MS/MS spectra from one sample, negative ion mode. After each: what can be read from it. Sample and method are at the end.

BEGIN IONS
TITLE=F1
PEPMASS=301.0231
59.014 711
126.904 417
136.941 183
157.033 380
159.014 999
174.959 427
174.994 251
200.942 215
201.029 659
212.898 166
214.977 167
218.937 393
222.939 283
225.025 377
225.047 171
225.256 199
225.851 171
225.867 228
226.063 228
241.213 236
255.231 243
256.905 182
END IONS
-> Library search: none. Formula: undetermined. Low-mass fragments fit 59.014 C2H3O2-. It comes off at 7.9 min. Energy setting: 30.

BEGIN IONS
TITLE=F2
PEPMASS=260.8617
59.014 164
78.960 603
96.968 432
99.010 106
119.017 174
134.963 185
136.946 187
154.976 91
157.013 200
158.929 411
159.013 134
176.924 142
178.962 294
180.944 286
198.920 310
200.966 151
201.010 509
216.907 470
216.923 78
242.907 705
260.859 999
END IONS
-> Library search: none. Formula: undetermined. Low-mass fragments fit 59.014 C2H3O2-. The spectrum may be mixed. It comes off at 8.4 min. Energy setting: 30.

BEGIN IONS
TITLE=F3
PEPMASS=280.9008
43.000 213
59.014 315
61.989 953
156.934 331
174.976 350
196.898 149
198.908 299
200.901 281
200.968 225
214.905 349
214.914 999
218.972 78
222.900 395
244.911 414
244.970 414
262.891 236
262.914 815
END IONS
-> Reads as inorganic or metal-containing ion. A better scan would help confirm this. (p = 0.78). It comes off at 9.9 min. Energy setting: 30.

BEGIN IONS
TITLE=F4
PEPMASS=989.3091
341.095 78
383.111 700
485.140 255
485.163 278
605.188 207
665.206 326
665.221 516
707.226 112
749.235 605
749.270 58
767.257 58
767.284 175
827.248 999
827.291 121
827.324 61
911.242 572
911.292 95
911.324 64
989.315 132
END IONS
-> Best ion formula, uncertain: C36H61O31-. A better scan would help confirm this. (p = 0.70). It comes off at 8.4 min. Energy setting: 30.
Annotated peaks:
- 605.188: C22H37O19-
- 707.226: C26H43O22-
- 749.235: C28H45O23-
- 749.270: C29H49O22-
- 767.284: C29H51O23-
- 827.291: C27H55O28-
- 911.242: C33H51O29-
- 911.292: C34H55O28-
- 911.324: C35H59O27-
- 989.315: C36H61O31- (precursor)

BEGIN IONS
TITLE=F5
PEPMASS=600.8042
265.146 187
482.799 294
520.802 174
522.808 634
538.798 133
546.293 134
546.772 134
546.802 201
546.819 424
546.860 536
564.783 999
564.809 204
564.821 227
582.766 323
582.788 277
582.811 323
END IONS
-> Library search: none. Formula: undetermined. Mass differences fit 2 H2O to 564.783. The spectrum may be mixed. It comes off at 9.9 min. Energy setting: 30.

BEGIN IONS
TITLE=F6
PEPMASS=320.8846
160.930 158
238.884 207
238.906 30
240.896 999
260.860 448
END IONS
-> Reads as inorganic or metal-containing ion. (p = 0.80) The spectrum may be mixed. It comes off at 8.0 min. Energy setting: 30.

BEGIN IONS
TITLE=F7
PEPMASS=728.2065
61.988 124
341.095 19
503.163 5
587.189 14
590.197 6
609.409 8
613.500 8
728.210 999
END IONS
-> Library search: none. Tentative formulas, best first: C24H42NO24- (81% of fragment height). Mass differences fit C2H8NO4P to 587.189. It comes off at 8.1 min. Energy setting: 30.

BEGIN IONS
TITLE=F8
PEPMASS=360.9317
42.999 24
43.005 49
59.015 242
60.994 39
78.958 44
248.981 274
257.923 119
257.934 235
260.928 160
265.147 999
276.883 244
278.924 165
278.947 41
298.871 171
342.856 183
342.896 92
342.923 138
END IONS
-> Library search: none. Formula: undetermined. Mass differences fit H2O to 342.923. Low-mass fragments fit 59.015 C2H3O2-. It comes off at 9.8 min. Energy setting: 30.

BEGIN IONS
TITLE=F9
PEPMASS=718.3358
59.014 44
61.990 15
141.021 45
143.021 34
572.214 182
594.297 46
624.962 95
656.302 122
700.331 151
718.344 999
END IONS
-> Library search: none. Tentative formulas, best first: C44H48NO8- (82% of fragment height). Mass differences fit H2O to 700.331. Low-mass fragments fit 59.014 C2H3O2-. It comes off at 7.6 min. Energy setting: 30.

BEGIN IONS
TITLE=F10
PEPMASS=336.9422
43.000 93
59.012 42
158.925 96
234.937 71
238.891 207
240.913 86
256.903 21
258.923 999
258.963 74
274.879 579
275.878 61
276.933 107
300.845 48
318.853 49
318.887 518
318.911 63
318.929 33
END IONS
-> Reads as inorganic or metal-containing ion. (p = 0.80) The spectrum may be mixed. It comes off at 9.4 min. Energy setting: 30.

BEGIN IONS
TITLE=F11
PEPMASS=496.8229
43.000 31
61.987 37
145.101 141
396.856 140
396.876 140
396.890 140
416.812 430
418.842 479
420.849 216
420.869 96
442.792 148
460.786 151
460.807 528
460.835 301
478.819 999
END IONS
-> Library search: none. Formula: undetermined. Mass differences fit 2 H2O to 460.807, 3 H2O to 442.792. It comes off at 10.0 min. Energy setting: 30.

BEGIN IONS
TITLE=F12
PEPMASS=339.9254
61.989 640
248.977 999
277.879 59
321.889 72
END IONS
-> Reads as inorganic or metal-containing ion. (p = 0.80). It comes off at 9.9 min. Energy setting: 30.

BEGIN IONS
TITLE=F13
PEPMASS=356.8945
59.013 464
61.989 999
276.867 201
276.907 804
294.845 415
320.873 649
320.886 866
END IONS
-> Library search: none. Formula: undetermined. Mass differences fit 2 H2O to 320.873. Low-mass fragments fit 59.013 C2H3O2-. It comes off at 9.7 min. Energy setting: 30.

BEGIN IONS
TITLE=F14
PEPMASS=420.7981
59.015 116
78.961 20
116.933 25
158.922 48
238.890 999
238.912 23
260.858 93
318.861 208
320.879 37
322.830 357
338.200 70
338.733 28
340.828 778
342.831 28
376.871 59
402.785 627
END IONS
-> Reads as inorganic or metal-containing ion. (p = 0.80). It comes off at 8.3 min. Energy setting: 30.

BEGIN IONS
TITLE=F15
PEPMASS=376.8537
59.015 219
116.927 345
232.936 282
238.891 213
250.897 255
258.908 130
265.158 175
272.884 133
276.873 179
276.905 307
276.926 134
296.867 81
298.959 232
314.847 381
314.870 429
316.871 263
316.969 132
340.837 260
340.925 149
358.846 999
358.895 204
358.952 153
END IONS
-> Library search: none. Formula: undetermined. Mass differences fit H2O to 358.846. Low-mass fragments fit 59.015 C2H3O2-. It comes off at 8.2 min. Energy setting: 30.

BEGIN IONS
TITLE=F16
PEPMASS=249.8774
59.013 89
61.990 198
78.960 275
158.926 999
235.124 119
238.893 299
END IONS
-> Reads as inorganic or metal-containing ion. (p = 0.80) The spectrum may be mixed. It comes off at 8.4 min. Energy setting: 30.

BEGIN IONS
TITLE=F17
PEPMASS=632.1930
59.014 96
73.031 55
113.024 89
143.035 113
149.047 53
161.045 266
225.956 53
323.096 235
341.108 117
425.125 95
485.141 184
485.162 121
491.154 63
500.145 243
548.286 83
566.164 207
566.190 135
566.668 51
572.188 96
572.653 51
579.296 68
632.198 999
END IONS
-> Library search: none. Tentative formulas, best first: C30H34NO14- (82% of fragment height). Low-mass fragments fit 59.014 C2H3O2-. It comes off at 8.3 min. Energy setting: 30.

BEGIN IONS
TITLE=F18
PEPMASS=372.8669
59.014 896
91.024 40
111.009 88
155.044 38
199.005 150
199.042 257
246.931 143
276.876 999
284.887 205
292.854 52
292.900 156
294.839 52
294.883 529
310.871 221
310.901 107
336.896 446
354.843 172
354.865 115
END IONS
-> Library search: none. Formula: undetermined. Low-mass fragments fit 111.009 C5H3O3-, 59.014 C2H3O2-. The spectrum may be mixed. It comes off at 9.4 min. Energy setting: 30.

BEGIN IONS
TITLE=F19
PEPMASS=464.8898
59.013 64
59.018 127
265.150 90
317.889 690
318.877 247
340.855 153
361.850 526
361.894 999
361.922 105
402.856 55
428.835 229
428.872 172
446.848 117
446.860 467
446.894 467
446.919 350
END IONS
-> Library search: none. Formula: undetermined. Low-mass fragments fit 59.013 C2H3O2-. The spectrum may be mixed. It comes off at 10.0 min. Energy setting: 30.

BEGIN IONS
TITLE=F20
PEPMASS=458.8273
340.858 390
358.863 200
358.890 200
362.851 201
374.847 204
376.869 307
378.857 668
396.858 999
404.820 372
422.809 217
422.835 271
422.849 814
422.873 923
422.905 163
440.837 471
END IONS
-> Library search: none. Formula: undetermined. Mass differences fit HCl to 422.849. The spectrum may be mixed. It comes off at 9.8 min. Energy setting: 30.

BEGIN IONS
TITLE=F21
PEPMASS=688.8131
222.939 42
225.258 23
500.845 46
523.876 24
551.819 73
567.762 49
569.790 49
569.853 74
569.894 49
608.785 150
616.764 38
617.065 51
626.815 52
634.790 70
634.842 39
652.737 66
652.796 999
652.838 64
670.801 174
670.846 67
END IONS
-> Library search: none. Formula: undetermined. Mass differences fit H2O to 670.801, 2 H2O to 652.796. It comes off at 10.2 min. Energy setting: 30.

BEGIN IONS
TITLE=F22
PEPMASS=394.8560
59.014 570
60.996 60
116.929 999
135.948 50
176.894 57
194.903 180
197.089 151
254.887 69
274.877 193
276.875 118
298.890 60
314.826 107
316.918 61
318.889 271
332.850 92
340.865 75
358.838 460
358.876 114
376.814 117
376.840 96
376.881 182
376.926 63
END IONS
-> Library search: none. Formula: undetermined. Mass differences fit 2 H2O to 358.838. Low-mass fragments fit 59.014 C2H3O2-. It comes off at 9.9 min. Energy setting: 30.

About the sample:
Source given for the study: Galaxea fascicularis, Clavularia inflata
Instrument: ABI Sciex 6600 TripleTOF
Method: HILIC, negative mode
Material: whole coral holobiont
Treatment: heat stress (33 °C)
Time: 72 h
This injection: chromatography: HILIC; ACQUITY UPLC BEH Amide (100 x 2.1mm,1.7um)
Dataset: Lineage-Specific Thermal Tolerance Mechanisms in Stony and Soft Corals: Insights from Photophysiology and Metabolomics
